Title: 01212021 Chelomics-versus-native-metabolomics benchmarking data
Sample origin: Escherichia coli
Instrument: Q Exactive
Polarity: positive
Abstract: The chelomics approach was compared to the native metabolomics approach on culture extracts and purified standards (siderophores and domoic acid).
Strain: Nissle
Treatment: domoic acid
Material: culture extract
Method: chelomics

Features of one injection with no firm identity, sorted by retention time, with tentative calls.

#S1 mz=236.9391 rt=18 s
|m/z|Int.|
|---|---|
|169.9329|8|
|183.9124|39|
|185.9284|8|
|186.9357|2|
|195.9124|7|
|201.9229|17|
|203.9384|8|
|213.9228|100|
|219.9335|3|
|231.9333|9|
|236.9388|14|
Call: Reads as inorganic or metal-containing ion.

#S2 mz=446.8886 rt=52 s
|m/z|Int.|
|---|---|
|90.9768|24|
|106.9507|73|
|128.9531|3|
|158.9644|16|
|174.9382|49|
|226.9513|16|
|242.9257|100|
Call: Reads as inorganic or metal-containing ion.

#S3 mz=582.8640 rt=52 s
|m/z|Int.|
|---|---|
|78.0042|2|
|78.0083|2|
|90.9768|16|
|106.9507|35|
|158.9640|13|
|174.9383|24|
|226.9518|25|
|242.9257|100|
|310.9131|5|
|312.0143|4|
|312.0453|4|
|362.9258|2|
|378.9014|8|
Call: Reads as inorganic or metal-containing ion.

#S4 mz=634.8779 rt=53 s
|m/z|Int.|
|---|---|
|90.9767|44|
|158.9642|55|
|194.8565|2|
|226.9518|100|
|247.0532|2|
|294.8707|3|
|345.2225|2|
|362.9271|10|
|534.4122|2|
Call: Reads as inorganic or metal-containing ion.

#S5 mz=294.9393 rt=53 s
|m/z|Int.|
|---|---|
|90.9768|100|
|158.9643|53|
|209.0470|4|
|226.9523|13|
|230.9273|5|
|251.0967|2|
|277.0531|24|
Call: Reads as inorganic or metal-containing ion.

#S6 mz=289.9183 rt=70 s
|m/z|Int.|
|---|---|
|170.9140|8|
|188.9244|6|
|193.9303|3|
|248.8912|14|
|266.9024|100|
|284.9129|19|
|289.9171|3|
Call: Reads as inorganic or metal-containing ion.

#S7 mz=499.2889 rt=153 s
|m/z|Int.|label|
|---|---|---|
|86.0966|86|C5H12N+|
|141.1023|84|C7H13N2O+|
|169.0974|83|C8H13N2O2+|
|183.1496|36|C10H19N2O+|
|200.1032|73|C8H14N3O3+|
|201.0872|50|C8H13N2O4+|
|211.1445|17|C11H19N2O2+|
|218.1140|47|C8H16N3O4+|
|242.1500|22|C11H20N3O3+|
|264.1704|13|C14H22N3O2+|
|282.1810|14|C14H24N3O3+|
|339.2043|13||
|410.2398|28|C19H32N5O5+ (C3H7NO2 lost)|
|499.2883|100|precursor|
Call: Likely formula C22H38N6O7 ([M+H]+, ion C22H39N6O7+). Likely class: Polypeptides.
Structure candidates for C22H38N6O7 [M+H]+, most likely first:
- CC(C)CC(NC(=O)C1CCCN1C(=O)C(C)N)C(=O)NC(CCC(N)=O)C(=O)NC(C)C(=O)O (in silico) 13%
- not listed 87%

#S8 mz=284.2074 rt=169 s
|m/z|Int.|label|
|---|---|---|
|77.9224|4||
|77.9266|3||
|86.0968|2||
|89.0600|50|C4H9O2+|
|133.0862|49|C6H13O3+|
|151.0974|6|C6H15O4+|
|177.1120|9||
|195.1232|2||
|239.1492|100|C10H23O6+ (C2H7N lost)|
|284.2067|2|precursor|
Call: [M+NH4]+ of C12H26O6; best candidate, uncertain: 3,6,9,12,15-Pentaoxaheptadecan-1-ol, CCOCCOCCOCCOCCOCCO. Likely class: Organooxygen compounds.
Structure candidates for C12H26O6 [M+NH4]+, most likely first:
- 3,6,9,12,15-Pentaoxaheptadecan-1-ol, CCOCCOCCOCCOCCOCCO 54%
- not listed 46%
